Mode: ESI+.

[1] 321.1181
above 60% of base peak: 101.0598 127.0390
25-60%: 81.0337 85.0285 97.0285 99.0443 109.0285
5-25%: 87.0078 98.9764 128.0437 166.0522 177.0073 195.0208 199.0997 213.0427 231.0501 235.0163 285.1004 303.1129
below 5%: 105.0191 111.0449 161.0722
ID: Ion C13H21O9+, likely [M+H]+ of C13H20O9; structure open. (p = 0.79). Eluted at 0.7 min.
Assigned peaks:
- 81.0337 = C5H5O+
- 85.0285 = C4H5O2+
- 87.0078 = C3H3O3+
- 97.0285 = C5H5O2+
- 99.0443 = C5H7O2+
- 101.0598 = C5H9O2+
- 109.0285 = C6H5O2+
- 127.0390 = C6H7O3+
- 231.0501 = C9H11O7+

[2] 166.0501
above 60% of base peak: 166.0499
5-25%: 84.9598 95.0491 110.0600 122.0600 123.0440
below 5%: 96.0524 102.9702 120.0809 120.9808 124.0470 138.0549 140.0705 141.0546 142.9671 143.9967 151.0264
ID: Ion formula probably C8H8NO3+. Possibly formed in the source. (p = 0.84). Eluted at 0.7 min.
Assigned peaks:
- 95.0491 = C6H7O+
- 110.0600 = C6H8NO+
- 122.0600 = C7H8NO+
- 123.0440 = C7H7O2+
- 138.0549 = C7H8NO2+
- 151.0264 = C7H5NO3+•
- 166.0499 = precursor

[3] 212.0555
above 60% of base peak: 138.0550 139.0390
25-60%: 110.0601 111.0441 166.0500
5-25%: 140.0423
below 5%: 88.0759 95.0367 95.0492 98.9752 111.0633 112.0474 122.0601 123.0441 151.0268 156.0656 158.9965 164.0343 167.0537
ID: Likely DIMBOA, COc1ccc2c(c1)OC(O)C(=O)N2O (C9H9NO5, [M+H]+). (p = 0.74). Eluted at 0.7 min.
Assigned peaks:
- 110.0601 = C6H8NO+
- 111.0441 = C6H7O2+
- 138.0550 = C7H8NO2+
- 139.0390 = C7H7O3+
- 166.0500 = C8H8NO3+
Chance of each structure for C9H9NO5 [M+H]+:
- DIMBOA, COc1ccc2c(c1)OC(O)C(=O)N2O 74%
- 2,5-dihydroxy-7-methoxy-4H-1,4-benzoxazin-3-one, COc1cc(O)c2c(c1)OC(O)C(=O)N2 3%
- not listed 23%

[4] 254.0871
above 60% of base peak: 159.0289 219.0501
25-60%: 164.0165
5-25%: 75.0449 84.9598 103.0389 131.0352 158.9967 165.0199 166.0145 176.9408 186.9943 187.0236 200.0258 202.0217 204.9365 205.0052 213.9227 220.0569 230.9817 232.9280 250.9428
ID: Ion C8H16NO8+, likely [M+NH4]+ of C8H12O8; structure open. This scan alone may not settle the call. (p = 0.90). Eluted at 0.7 min.
Assigned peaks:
- 75.0449 = C3H7O2+
- 103.0389 = C4H7O3+
- 159.0289 = C6H7O5+
- 166.0145 = C7H4NO4+
- 187.0236 = C7H7O6+
- 219.0501 = C8H11O7+

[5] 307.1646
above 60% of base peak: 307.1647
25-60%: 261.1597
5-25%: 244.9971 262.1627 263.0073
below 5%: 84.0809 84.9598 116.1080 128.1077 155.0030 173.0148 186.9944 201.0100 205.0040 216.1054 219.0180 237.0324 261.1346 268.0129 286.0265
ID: Probably not a sample metabolite as such: calcium adduct ion, CaC10H27N4O4+. (p = 0.60). Eluted at 0.7 min.

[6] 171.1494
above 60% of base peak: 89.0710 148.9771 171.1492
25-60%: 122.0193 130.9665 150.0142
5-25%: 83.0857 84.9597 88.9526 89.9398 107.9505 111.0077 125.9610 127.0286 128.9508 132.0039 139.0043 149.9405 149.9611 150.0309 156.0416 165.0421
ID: Ion formula probably C9H19N2O+. The call may need more than this one scan. Some main peaks are unassigned, so the spectrum may be mixed. Eluted at 0.7 min.

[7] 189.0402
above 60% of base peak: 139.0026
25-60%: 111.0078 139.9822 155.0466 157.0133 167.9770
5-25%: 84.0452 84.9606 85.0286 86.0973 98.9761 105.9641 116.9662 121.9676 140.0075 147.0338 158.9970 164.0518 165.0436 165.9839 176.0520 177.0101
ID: Composition C7H9O6+; not identified further. This scan alone may not settle the call. Some main peaks are unassigned, so the spectrum may be mixed. Eluted at 0.7 min.

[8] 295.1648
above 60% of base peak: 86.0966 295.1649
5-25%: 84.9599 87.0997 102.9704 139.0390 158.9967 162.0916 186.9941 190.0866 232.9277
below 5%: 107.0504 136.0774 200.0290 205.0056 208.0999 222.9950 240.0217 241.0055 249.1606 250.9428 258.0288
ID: Ion formula probably C15H23N2O4+. This scan alone may not settle the call. (p = 0.69). Eluted at 0.7 min.
Assigned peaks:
- 86.0966 = C5H12N+
- 139.0390 = C7H7O3+
- 162.0916 = C10H12NO+
- 190.0866 = C11H12NO2+
- 249.1606 = C14H21N2O2+
- 295.1649 = precursor

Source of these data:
Species: Zea mays with Bacillus subtilis
Instrument: Q-Exactive
Preparation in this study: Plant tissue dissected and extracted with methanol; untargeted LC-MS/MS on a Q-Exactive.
Sample metadata: extract: methanol; material: corn plant tissue; treatment: Bacillus subtilis inoculation
Dataset: Corn-Bacillus Interaction V
